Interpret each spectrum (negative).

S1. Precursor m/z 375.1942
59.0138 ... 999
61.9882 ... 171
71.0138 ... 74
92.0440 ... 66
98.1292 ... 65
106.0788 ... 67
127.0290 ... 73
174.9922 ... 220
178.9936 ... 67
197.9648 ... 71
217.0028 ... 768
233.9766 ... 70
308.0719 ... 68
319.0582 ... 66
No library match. No confident formula. By mass alone: 71.0138 C3H3O2-, 59.0138 C2H3O2-. CE 27.5.

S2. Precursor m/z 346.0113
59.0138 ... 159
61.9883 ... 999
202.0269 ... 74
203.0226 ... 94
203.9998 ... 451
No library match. No confident formula. By mass alone: 59.0138 C2H3O2-. CE 27.5.

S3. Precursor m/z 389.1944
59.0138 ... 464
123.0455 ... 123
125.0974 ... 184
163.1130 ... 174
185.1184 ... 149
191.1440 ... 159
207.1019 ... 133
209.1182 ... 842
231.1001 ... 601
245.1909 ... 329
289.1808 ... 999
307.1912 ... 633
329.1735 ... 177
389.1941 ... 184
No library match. No confident formula. Neutral losses: C2H4O2 to 329.1735. By mass alone: 163.1130 C11H15O-, 125.0974 C8H13O-, 123.0455 C7H7O2-, 59.0138 C2H3O2-. CE 27.5.

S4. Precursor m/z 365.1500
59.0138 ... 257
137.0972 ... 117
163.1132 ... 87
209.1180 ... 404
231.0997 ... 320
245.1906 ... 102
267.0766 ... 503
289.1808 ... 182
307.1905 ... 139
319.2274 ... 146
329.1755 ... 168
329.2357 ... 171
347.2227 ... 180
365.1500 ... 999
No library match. No confident formula. By mass alone: 163.1132 C11H15O-, 137.0972 C9H13O-, 59.0138 C2H3O2-. CE 27.5.

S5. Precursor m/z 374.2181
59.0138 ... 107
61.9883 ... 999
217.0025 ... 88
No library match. Ranked ion formulas (unconfirmed): C18H32NO7- (score 0.69, explains 66%). By mass alone: 59.0138 C2H3O2-. CE 27.5.

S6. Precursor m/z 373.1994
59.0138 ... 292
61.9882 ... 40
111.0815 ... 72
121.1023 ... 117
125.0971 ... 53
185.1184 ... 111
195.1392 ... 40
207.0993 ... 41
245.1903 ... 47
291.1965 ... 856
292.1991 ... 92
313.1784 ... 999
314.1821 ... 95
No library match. No confident formula. Neutral losses: C2H4O2 to 313.1784. By mass alone: 125.0971 C8H13O-, 121.1023 C9H13-, 111.0815 C7H11O-, 59.0138 C2H3O2-. CE 27.5.

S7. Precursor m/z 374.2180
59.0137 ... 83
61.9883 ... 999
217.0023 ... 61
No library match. Ranked ion formulas (unconfirmed): C18H32NO7- (score 0.79, explains 60%). By mass alone: 59.0137 C2H3O2-. CE 27.5.

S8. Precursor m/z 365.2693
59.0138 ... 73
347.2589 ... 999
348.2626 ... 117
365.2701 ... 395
Ion formula C22H37O4-; adduct and structure open. CE 27.5.

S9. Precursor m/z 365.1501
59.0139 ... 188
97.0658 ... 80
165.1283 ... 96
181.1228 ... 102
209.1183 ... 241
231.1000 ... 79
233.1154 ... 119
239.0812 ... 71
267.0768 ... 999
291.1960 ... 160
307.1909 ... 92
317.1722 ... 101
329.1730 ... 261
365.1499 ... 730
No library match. Ranked ion formulas (unconfirmed): C13H25N4O6S- (score 0.09, explains 56%). By mass alone: 97.0658 C6H9O-, 59.0139 C2H3O2-. CE 27.5.

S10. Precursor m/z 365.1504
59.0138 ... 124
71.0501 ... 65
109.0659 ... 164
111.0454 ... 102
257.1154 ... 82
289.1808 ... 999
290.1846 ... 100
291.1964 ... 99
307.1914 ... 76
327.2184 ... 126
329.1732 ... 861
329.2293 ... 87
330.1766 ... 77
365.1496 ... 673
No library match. No confident formula. By mass alone: 111.0454 C6H7O2-, 109.0659 C7H9O-, 71.0501 C4H7O-, 59.0138 C2H3O2-. CE 27.5.

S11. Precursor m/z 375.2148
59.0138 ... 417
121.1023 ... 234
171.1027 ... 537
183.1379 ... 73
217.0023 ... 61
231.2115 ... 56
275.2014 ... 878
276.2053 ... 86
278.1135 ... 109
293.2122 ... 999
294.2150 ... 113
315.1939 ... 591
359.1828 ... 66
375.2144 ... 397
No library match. No confident formula. Neutral losses: C2H4O2 to 315.1939. By mass alone: 121.1023 C9H13-, 59.0138 C2H3O2-. CE 27.5.

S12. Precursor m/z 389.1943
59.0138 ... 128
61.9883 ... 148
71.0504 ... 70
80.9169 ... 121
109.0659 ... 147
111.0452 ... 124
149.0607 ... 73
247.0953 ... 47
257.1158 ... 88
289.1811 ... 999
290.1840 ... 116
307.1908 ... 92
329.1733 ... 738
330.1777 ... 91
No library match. No confident formula. Neutral losses: C2H4O2 to 329.1733. By mass alone: 111.0452 C6H7O2-, 109.0659 C7H9O-, 71.0504 C4H7O-, 59.0138 C2H3O2-. CE 27.5.

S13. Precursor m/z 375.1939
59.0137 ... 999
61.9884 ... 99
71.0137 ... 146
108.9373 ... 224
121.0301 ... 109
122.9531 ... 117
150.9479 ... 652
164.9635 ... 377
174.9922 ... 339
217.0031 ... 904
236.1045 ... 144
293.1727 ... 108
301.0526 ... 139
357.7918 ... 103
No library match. No confident formula. By mass alone: 71.0137 C3H3O2-, 59.0137 C2H3O2-. CE 27.5.

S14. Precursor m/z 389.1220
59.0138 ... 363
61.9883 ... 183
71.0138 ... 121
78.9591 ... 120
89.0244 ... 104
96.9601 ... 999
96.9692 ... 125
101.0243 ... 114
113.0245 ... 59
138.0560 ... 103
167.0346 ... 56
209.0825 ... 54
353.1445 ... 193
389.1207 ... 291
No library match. No confident formula. By mass alone: 138.0560 C7H8NO2-, 113.0245 C5H5O3-, 101.0243 C4H5O3-, 89.0244 C3H5O3-, 71.0138 C3H3O2-, 59.0138 C2H3O2-. CE 27.5.

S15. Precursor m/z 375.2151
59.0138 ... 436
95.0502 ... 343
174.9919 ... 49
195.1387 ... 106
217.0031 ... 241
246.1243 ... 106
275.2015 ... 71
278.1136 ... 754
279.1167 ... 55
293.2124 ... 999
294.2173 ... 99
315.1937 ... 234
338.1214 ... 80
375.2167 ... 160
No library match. No confident formula. By mass alone: 95.0502 C6H7O-, 59.0138 C2H3O2-. CE 27.5.

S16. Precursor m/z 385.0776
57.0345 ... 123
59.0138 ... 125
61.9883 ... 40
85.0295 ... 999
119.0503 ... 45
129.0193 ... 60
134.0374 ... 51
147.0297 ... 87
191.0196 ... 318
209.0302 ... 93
[M-H]- of C16H18O11, probably O-Feruloylgalactaric acid, COc1cc(C=CC(=O)OC(C(=O)O)C(O)C(O)C(O)C(=O)O)ccc1O. Likely class: Organooxygen compounds. CE 27.5.
Assigned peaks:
  57.0345: C3H5O-
  59.0138: C2H3O2- acetate or sugar cross-ring ion
  85.0295: C4H5O2-
  119.0503: C8H7O-
  129.0193: C5H5O4-
  147.0297: C5H7O5-
  191.0196: C6H7O7- (*C(C(=O)O)C(O)C(O)C(O)C(=O)O)
  209.0302: C6H9O8- (*OC(C(=O)O)C(O)C(O)C(O)C(=O)O)
Candidates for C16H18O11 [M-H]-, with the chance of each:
  O-Feruloylgalactaric acid, COc1cc(C=CC(=O)OC(C(=O)O)C(O)C(O)C(O)C(=O)O)ccc1O 0.82
  not listed 0.18

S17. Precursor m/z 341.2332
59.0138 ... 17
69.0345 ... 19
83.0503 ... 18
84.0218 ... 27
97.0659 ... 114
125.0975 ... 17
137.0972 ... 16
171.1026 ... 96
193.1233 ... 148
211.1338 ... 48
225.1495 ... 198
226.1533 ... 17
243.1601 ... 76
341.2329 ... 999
A weak lead: FA 18:2;O3 methyl ester, C19H34O5, [M-H]-. CE 27.5.
Assigned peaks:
  59.0138: C2H3O2-
  69.0345: C4H5O-
  83.0503: C5H7O-
  97.0659: C6H9O-
  125.0975: C8H13O-
  137.0972: C9H13O-
  171.1026: C9H15O3-
  193.1233: C12H17O2-
  211.1338: C12H19O3-
  225.1495: C13H21O3-
  243.1601: C13H23O4- (loss of C6H10O)
  341.2329: C19H33O5- (precursor)

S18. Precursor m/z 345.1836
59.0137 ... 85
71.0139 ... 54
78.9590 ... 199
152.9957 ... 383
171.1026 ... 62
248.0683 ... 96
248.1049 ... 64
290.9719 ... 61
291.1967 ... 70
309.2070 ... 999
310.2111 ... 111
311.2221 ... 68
C18H30ClO4-; most likely C18H30O4 as [M+Cl]-. No structure assigned. CE 27.5.

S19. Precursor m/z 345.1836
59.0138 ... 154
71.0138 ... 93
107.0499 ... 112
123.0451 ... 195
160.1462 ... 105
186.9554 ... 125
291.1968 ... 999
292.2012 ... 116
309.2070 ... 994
C18H30ClO4-; most likely C18H30O4 as [M+Cl]-. No structure assigned. CE 27.5.
Assigned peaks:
  59.0138: C2H3O2-
  71.0138: C3H3O2-
  107.0499: C7H7O-
  123.0451: C7H7O2-
  291.1968: C18H27O3- (loss of H3ClO)

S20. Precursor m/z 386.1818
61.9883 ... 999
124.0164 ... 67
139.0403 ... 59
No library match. Ranked ion formulas (unconfirmed): C18H28NO8- (score 0.87, explains 78%). By mass alone: 139.0403 C7H7O3-. CE 27.5.

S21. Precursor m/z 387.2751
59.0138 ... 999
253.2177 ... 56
Probably MG 16:1, C19H36O4, as [M+CH3COO]-. CE 27.5.
Assigned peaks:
  59.0138: C2H3O2-
  253.2177: C16H29O2-

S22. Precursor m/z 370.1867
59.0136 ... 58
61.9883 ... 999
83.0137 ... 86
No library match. Ranked ion formulas (unconfirmed): C18H28NO7- (score 0.80, explains 61%). Under C18H28NO7-: fragments: 83.0137 C4H3O2-, 59.0136 C2H3O2-. CE 27.5.

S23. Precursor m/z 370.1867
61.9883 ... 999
Tentative composition C18H28NO7-. CE 27.5.

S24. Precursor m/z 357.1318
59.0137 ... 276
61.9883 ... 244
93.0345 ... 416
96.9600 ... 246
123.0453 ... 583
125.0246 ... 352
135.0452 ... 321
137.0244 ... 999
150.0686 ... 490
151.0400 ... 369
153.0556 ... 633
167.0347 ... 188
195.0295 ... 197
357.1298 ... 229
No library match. No confident formula. By mass alone: 151.0400 C8H7O3-, 137.0244 C7H5O3-, 125.0246 C6H5O3-, 123.0453 C7H7O2-, 93.0345 C6H5O-, 59.0137 C2H3O2-. Commonly read as 137.0244 (hydroxybenzoate), 93.0345 (phenolate), though other structures fit. CE 27.5.

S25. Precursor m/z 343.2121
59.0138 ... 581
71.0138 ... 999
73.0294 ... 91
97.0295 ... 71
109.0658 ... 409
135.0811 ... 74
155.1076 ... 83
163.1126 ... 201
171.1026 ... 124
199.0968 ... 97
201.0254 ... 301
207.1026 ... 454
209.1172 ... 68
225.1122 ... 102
Tentative composition C18H31O6-. CE 27.5.
Assigned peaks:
  59.0138: C2H3O2-
  71.0138: C3H3O2-
  73.0294: C3H5O2-
  97.0295: C5H5O2-
  109.0658: C7H9O-
  135.0811: C9H11O-
  155.1076: C9H15O2-
  163.1126: C11H15O-
  171.1026: C9H15O3-

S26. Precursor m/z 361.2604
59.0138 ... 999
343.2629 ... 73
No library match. Ranked ion formulas (unconfirmed): C19H37O6- (score 0.33, explains 58%). By mass alone: 59.0138 C2H3O2-. CE 27.5.

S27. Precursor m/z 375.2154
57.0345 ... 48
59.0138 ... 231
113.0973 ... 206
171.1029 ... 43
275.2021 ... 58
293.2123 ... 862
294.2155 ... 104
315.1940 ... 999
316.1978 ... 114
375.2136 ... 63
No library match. No confident formula. By mass alone: 113.0973 C7H13O-, 59.0138 C2H3O2-. CE 27.5.

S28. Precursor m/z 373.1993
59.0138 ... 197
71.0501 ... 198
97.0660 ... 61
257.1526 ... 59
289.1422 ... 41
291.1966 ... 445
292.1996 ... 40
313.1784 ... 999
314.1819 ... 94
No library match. No confident formula. Neutral losses: C2H4O2 to 313.1784. By mass alone: 97.0660 C6H9O-, 71.0501 C4H7O-, 59.0138 C2H3O2-. CE 27.5.

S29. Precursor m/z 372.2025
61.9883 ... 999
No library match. Ranked ion formulas (unconfirmed): C18H30NO7- (score 0.83, explains 77%). CE 27.5.

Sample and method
Organism listed for the study: Boehmeria nivea
Mass spectrometer: Q Exactive
Dataset: Reference metabolome of Boehmeria nivea, several tissues, redundant spectra removed
